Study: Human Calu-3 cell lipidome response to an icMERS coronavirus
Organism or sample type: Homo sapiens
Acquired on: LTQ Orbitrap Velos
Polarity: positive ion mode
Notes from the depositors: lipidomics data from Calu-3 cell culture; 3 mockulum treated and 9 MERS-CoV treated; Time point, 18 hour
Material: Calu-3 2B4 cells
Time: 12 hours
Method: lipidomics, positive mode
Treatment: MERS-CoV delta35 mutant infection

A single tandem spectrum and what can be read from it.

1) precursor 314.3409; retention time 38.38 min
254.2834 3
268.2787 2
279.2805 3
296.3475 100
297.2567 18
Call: Best ion formula, uncertain: C20H44NO+. A better scan would help confirm this.
